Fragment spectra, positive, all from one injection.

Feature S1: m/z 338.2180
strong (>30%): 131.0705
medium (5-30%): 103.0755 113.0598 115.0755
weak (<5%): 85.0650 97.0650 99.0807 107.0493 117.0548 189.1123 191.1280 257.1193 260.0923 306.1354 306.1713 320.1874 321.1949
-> C15H32NO7+; most likely C15H28O7 as [M+NH4]+. No structure assigned. Confidence 0.88. It comes off at 5.7 min.
Peak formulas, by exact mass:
  97.0650: C6H9O+
  99.0807: C6H11O+
  103.0755: C5H11O2+
  113.0598: C6H9O2+
  115.0755: C6H11O2+
  131.0705: C6H11O3+

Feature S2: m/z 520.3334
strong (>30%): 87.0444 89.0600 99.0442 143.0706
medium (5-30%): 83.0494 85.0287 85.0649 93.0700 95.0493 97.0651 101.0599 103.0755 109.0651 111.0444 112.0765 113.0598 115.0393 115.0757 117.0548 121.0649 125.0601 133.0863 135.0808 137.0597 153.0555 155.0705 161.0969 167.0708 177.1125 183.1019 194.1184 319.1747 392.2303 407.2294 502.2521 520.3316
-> C22H50NO12+; most likely C22H46O12 as [M+NH4]+. No structure assigned. Confidence 0.77. It comes off at 5.7 min.
Peak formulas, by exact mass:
  83.0494: C5H7O+
  85.0287: C4H5O2+
  85.0649: C5H9O+
  87.0444: C4H7O2+
  89.0600: C4H9O2+
  93.0700: C7H9+
  95.0493: C6H7O+
  97.0651: C6H9O+
  99.0442: C5H7O2+
  101.0599: C5H9O2+
  103.0755: C5H11O2+
  109.0651: C7H9O+
  111.0444: C6H7O2+
  113.0598: C6H9O2+
  115.0393: C5H7O3+
  115.0757: C6H11O2+
  117.0548: C5H9O3+
  121.0649: C8H9O+
  125.0601: C7H9O2+
  135.0808: C9H11O+
  137.0597: C8H9O2+
  143.0706: C7H11O3+
  153.0555: C8H9O3+
  155.0705: C8H11O3+
  161.0969: C11H13O+
  167.0708: C9H11O3+
  177.1125: C8H17O4+
  183.1019: C10H15O3+
  194.1184: C11H16NO2+
  407.2294: C19H35O9+
  520.3316: C22H50NO12+ precursor
Ranked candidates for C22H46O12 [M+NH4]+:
  undecaethylene glycol, OCCOCCOCCOCCOCCOCCOCCOCCOCCOCCOCCO 0.10
  other 0.90

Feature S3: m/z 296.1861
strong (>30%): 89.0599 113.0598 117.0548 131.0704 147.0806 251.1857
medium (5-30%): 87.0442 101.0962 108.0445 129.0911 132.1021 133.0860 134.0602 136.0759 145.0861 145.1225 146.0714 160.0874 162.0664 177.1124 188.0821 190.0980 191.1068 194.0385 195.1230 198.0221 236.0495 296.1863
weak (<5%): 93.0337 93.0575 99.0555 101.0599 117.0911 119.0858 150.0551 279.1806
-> Tentative composition C16H26NO4+. Confidence 0.82. It comes off at 5.6 min.
Peak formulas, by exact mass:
  87.0442: C4H7O2+
  101.0599: C5H9O2+
  101.0962: C6H13O+
  108.0445: C6H6NO+
  113.0598: C6H9O2+
  117.0548: C5H9O3+
  117.0911: C6H13O2+
  129.0911: C7H13O2+
  131.0704: C6H11O3+
  132.1021: C6H14NO2+
  134.0602: C8H8NO+
  136.0759: C8H10NO+
  145.0861: C7H13O3+
  145.1225: C8H17O2+
  147.0806: C10H11O+
  191.1068: C12H15O2+
  296.1863: C16H26NO4+ precursor

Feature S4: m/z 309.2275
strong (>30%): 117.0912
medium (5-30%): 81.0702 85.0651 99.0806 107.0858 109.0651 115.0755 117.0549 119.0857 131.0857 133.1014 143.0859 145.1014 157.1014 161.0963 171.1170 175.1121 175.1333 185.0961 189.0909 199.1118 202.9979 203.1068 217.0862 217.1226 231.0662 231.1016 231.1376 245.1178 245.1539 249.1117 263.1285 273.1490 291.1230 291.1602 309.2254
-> Tentative composition C15H33O6+. Confidence 0.71. It comes off at 5.6 min.
Peak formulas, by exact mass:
  81.0702: C6H9+
  85.0651: C5H9O+
  99.0806: C6H11O+
  107.0858: C8H11+
  109.0651: C7H9O+
  115.0755: C6H11O2+
  117.0549: C5H9O3+
  117.0912: C6H13O2+
  119.0857: C9H11+
  131.0857: C10H11+
  143.0859: C11H11+
  145.1014: C11H13+
  157.1014: C12H13+
  161.0963: C11H13O+
  175.1333: C9H19O3+
  309.2254: C15H33O6+ precursor
Ranked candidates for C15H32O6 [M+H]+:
  PPG (5), CC(O)COC(C)COC(C)COC(C)COC(C)CO 0.14
  CC(O)COC(C)COCC(C)OCC(C)OCC(C)O 0.04
  CC(O)COCC(C)OC(C)COCC(C)OC(C)CO 0.03
  other 0.79

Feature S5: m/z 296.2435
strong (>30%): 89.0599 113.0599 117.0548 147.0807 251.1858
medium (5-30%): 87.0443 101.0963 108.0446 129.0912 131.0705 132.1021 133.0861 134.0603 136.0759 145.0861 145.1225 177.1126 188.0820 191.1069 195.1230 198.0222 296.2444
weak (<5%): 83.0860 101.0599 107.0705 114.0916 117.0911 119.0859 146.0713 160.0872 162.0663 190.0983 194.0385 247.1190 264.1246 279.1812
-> Tentative composition C14H34NO5+. Confidence 0.88. It comes off at 5.6 min.
Peak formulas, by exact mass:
  87.0443: C4H7O2+
  89.0599: C4H9O2+
  101.0963: C6H13O+
  113.0599: C6H9O2+
  117.0548: C5H9O3+
  119.0859: C9H11+
  129.0912: C7H13O2+
  131.0705: C6H11O3+
  145.0861: C7H13O3+
  145.1225: C8H17O2+
  195.1230: C8H19O5+
  251.1858: C12H27O5+ (loss of C2H7N)
  296.2444: C14H34NO5+ precursor

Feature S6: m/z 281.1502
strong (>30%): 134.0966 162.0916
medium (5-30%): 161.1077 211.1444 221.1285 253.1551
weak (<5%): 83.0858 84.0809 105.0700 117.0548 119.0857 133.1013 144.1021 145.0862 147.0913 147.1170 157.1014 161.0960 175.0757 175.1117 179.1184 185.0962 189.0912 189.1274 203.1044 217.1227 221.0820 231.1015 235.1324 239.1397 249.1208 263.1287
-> Losses from the precursor: CO to 253.1551. Tentative formulas, best first: C14H21N2O4+ (89% of fragment height). The first would be C14H20N2O4 as [M+H]+. Under C14H21N2O4+: peaks explained: 253.1551 C13H21N2O3+, 239.1397 C12H19N2O3+, 221.1285 C12H17N2O2+, 211.1444 C11H19N2O2+, 175.1117 C12H15O+, 162.0916 C10H12NO+, 161.1077 C10H13N2+, 134.0966 C9H12N+. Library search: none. It comes off at 5.8 min.

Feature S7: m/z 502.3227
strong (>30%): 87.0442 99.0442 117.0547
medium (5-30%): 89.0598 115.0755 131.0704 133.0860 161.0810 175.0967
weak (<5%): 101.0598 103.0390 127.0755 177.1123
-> C22H48NO11+; most likely C22H44O11 as [M+NH4]+. No structure assigned. A better scan would help confirm this. Confidence 0.92. It comes off at 5.8 min.
Peak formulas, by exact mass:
  87.0442: C4H7O2+
  89.0598: C4H9O2+
  99.0442: C5H7O2+
  115.0755: C6H11O2+
  117.0547: C5H9O3+
  131.0704: C6H11O3+
  161.0810: C7H13O4+
  175.0967: C8H15O4+
Ranked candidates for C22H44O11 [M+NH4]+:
  COC(=O)COCCOCCOCCOCCOCCOCCOCCOCCOC(C)C 0.21
  CCOCCOCCOCCOCCOCCOCCOCCOCCOCCC(=O)OC 0.16
  CCOC(=O)CCOCCOCCOCCOCCOCCOCCOCCOCCOC 0.08
  other 0.55

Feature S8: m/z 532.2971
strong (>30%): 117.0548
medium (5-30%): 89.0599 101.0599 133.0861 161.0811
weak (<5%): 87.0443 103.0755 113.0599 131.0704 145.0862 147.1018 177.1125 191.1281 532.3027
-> [M+NH4]+ of C22H42O13; a weak lead is COC(=O)COCCOCCOCCOCCOCCOCCOCCOCCOCC(=O)OC or something close to it. Class: Carboxylic acids and derivatives. Confidence 0.52. It comes off at 5.7 min.
Peak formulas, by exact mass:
  89.0599: C4H9O2+
  101.0599: C5H9O2+
  103.0755: C5H11O2+
  117.0548: C5H9O3+
  147.1018: C7H15O3+
  161.0811: C7H13O4+
  532.3027: C22H46NO13+ precursor
Ranked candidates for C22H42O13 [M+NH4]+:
  COC(=O)COCCOCCOCCOCCOCCOCCOCCOCCOCC(=O)OC 0.42
  O=C(O)CCOCCOCCOCCOCCOCCOCCOCCOCCOCCC(=O)O 0.26
  other 0.32

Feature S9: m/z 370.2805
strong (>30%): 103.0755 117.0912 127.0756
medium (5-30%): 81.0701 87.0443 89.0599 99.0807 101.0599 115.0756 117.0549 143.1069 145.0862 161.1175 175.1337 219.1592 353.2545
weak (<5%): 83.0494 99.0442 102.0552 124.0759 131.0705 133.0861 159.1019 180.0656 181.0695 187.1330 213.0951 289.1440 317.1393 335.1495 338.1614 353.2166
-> C17H40NO7+; most likely C17H36O7 as [M+NH4]+. No structure assigned. Confidence 0.88. It comes off at 5.7 min.
Peak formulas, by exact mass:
  81.0701: C6H9+
  87.0443: C4H7O2+
  89.0599: C4H9O2+
  99.0807: C6H11O+
  101.0599: C5H9O2+
  103.0755: C5H11O2+
  115.0756: C6H11O2+
  117.0549: C5H9O3+
  117.0912: C6H13O2+
  127.0756: C7H11O2+
  131.0705: C6H11O3+
  143.1069: C8H15O2+
  145.0862: C7H13O3+
  161.1175: C8H17O3+
  175.1337: C9H19O3+
  353.2545: C17H37O7+ (loss of NH3)

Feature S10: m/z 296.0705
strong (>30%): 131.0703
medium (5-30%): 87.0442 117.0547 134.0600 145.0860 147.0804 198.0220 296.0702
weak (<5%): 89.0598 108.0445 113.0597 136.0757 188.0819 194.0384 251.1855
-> [M+H]+ of C12H13N3O4S, probably Acetyl-sulfamethoxazole, CC(=O)Nc1ccc(S(=O)(=O)Nc2cc(C)on2)cc1. Confidence 0.79. It comes off at 5.6 min.
Peak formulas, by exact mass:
  87.0442: C4H7O2+
  117.0547: C5H9O3+
  131.0703: C6H11O3+
  134.0600: C8H8NO+ (*c1ccc(NC(C)=O)cc1)
  136.0757: C8H10NO+ (*c1ccc(NC(C)=O)cc1)
  147.0804: C10H11O+
  198.0220: C8H8NO3S+ (*S(=O)(=O)c1ccc(NC(C)=O)cc1)
  296.0702: C12H14N3O4S+ precursor
Ranked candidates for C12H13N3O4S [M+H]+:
  Acetyl-sulfamethoxazole, CC(=O)Nc1ccc(S(=O)(=O)Nc2cc(C)on2)cc1 0.79
  other 0.21

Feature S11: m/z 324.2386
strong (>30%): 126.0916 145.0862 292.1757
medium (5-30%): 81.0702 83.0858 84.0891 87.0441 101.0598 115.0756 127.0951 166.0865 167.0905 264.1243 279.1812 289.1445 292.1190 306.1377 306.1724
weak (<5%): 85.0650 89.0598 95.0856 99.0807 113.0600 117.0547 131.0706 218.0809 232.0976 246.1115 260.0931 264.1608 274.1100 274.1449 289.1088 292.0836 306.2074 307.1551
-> Tentative composition C15H34NO6+. Confidence 0.79. It comes off at 5.8 min.
Peak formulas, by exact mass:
  81.0702: C6H9+
  83.0858: C6H11+
  85.0650: C5H9O+
  87.0441: C4H7O2+
  89.0598: C4H9O2+
  101.0598: C5H9O2+
  115.0756: C6H11O2+
  117.0547: C5H9O3+
  131.0706: C6H11O3+
  145.0862: C7H13O3+
  166.0865: C9H12NO2+
  279.1812: C13H27O6+ (loss of C2H7N)

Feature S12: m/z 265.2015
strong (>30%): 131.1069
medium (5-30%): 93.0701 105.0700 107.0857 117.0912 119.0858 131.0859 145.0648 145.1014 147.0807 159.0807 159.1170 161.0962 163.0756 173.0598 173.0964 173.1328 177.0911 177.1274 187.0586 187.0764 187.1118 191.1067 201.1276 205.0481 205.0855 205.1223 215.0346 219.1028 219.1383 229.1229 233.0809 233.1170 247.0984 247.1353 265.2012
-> Tentative composition C13H29O5+. This spectrum alone may not be enough to confirm it. It comes off at 5.7 min.

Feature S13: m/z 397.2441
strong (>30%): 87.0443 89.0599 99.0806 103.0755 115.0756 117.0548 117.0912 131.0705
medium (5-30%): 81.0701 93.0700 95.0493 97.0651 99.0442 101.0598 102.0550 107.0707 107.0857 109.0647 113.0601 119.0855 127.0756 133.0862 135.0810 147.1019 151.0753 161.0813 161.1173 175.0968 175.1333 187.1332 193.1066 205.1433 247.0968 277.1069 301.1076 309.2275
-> Tentative composition C18H37O9+. Another ion of the same compound would help confirm this. Confidence 0.71. It comes off at 5.7 min.
Peak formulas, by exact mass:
  81.0701: C6H9+
  87.0443: C4H7O2+
  89.0599: C4H9O2+
  93.0700: C7H9+
  95.0493: C6H7O+
  97.0651: C6H9O+
  99.0442: C5H7O2+
  99.0806: C6H11O+
  101.0598: C5H9O2+
  103.0755: C5H11O2+
  107.0707: C4H11O3+
  107.0857: C8H11+
  109.0647: C7H9O+
  113.0601: C6H9O2+
  115.0756: C6H11O2+
  117.0548: C5H9O3+
  117.0912: C6H13O2+
  119.0855: C9H11+
  127.0756: C7H11O2+
  131.0705: C6H11O3+
  135.0810: C9H11O+
  147.1019: C7H15O3+
  151.0753: C9H11O2+
  161.0813: C7H13O4+
  161.1173: C8H17O3+
  175.0968: C8H15O4+
  175.1333: C9H19O3+
  187.1332: C10H19O3+
  193.1066: C8H17O5+
  205.1433: C10H21O4+
  309.2275: C15H33O6+ (loss of C3H4O3)

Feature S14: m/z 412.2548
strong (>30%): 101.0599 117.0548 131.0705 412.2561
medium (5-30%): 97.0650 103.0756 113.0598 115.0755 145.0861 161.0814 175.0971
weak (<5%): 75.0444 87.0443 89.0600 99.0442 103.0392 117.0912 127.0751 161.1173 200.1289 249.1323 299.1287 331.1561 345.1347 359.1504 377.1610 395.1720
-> C18H38NO9+; most likely C18H34O9 as [M+NH4]+. No structure assigned. Confidence 0.79. It comes off at 5.8 min.
Peak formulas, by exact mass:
  75.0444: C3H7O2+
  87.0443: C4H7O2+
  89.0600: C4H9O2+
  97.0650: C6H9O+
  101.0599: C5H9O2+
  103.0756: C5H11O2+
  113.0598: C6H9O2+
  115.0755: C6H11O2+
  117.0548: C5H9O3+
  131.0705: C6H11O3+
  145.0861: C7H13O3+
  161.0814: C7H13O4+
  175.0971: C8H15O4+
  200.1289: C10H18NO3+
  412.2561: C18H38NO9+ precursor
Ranked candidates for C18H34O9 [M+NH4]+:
  C=COCCOCCOCCOCCOCCOCCOCCC(=O)OC 0.07
  C=CCOCCOCCOCCOCCOCCOCCOCC(=O)OC 0.06
  other 0.87

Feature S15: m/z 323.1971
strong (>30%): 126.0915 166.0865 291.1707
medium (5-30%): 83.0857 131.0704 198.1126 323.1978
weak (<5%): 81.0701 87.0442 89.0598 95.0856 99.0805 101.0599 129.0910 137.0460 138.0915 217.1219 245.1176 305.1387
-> Ion formula C17H27N2O4+; adduct and structure open. A better scan would help confirm this. Confidence 0.94. It comes off at 5.8 min.
Peak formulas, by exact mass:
  83.0857: C6H11+
  126.0915: C7H12NO+
  131.0704: C6H11O3+
  166.0865: C9H12NO2+
  198.1126: C10H16NO3+
  291.1707: C16H23N2O3+ (loss of CH4O)
  323.1978: C17H27N2O4+ precursor

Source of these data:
Source given for the study: environmental samples
MS platform: Q Exactive
Run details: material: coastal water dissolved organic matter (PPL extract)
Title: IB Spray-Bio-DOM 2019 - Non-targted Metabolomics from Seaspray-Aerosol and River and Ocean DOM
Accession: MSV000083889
